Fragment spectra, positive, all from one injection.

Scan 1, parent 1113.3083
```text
453.1183 = 100 = C24H21O9+
177.0547 = 50 = C10H9O3+
629.1508 = 46 = C30H29O15+
339.1075 = 19 = C16H19O8+
145.0285 = 3
195.0654 = 2
435.1084 = 2
97.0290 = 2
321.0980 = 1
563.1562 = 1
1083.8396 = 1
```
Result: Ion formula probably C52H57O27+. Retention 5.2 min.

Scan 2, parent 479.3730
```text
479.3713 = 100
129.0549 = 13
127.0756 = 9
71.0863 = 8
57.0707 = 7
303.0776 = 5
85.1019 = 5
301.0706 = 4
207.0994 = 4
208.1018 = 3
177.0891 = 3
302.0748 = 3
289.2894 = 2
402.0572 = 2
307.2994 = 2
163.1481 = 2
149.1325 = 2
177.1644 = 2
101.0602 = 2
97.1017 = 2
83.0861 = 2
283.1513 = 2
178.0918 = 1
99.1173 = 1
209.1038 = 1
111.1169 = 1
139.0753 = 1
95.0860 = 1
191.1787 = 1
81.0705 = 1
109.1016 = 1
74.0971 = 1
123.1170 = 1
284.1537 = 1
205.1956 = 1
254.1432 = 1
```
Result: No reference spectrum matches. Formula candidates: C29H51O5+, score 0.65. Top candidate: [M+H]+ of C29H50O5. Assuming C29H51O5+: main product ions: 307.2994 C21H39O+, 289.2894 C21H37+, 205.1956 C15H25+, 191.1787 C14H23+, 177.1644 C13H21+, 163.1481 C12H19+, 149.1325 C11H17+, 139.0753 C8H11O2+, 129.0549 C6H9O3+, 127.0756 C7H11O2+, 123.1170 C9H15+, 111.1169 C8H15+, 109.1016 C8H13+, 101.0602 C5H9O2+, 99.1173 C7H15+, 97.1017 C7H13+, 95.0860 C7H11+, 85.1019 C6H13+, 83.0861 C6H11+, 81.0705 C6H9+, 71.0863 C5H11+, 57.0707 C4H9+. Retention 7.8 min.

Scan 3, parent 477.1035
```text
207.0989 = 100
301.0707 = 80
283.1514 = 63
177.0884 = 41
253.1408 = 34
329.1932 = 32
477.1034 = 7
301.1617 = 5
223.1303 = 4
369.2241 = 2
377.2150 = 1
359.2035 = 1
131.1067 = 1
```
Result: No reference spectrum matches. Formula candidates: C17H26NaO12S+, score 0.10. Mass differences fit C6H8O6 to 301.0707. Retention 7.8 min.

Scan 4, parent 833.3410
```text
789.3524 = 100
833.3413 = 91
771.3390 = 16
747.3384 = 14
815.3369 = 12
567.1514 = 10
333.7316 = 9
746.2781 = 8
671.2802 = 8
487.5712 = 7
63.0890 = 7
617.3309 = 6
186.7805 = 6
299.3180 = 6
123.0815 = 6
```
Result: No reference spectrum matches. Formula: undetermined. Mass differences fit CO2 to 789.3524, C3H2O3 to 747.3384. Retention 5.2 min.

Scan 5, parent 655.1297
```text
479.0976 = 100 = C25H19O10+ loss of C6H8O6
435.1070 = 55 = C24H19O8+
461.0875 = 14 = C25H17O9+ loss of C6H10O7
311.0562 = 10 = C17H11O6+
333.7490 = 9
333.7138 = 7
655.1315 = 5 = C31H27O16+ (precursor)
376.6734 = 5
82.9296 = 4
112.0766 = 4
50.0085 = 4
68.9407 = 4
97.9998 = 3
50.9611 = 3
```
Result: Ion formula probably C31H27O16+. Retention 5.3 min.

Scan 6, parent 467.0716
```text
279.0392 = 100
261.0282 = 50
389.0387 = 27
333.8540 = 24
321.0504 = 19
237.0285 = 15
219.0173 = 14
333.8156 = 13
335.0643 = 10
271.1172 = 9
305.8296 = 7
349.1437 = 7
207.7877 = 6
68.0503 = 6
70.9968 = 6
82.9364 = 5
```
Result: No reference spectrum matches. Formula candidates: C22H15N2O10+, score 0.14. By mass alone: 68.0503 C4H6N+. Retention 6.5 min.

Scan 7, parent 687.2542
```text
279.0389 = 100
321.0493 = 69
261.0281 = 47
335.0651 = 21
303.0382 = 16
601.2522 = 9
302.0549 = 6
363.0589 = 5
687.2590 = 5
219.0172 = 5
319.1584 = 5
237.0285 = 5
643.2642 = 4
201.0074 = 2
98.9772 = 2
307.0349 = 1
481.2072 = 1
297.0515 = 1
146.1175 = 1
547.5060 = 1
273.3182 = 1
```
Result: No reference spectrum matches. Formula candidates: C37H39N2O11+, score 0.10. Retention 5.7 min.

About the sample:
Source: Harpagophytum procumbens
Mass spectrometer: Orbitrap Fusion
Material: flower
Setting: botanical garden, adult live plants
Study: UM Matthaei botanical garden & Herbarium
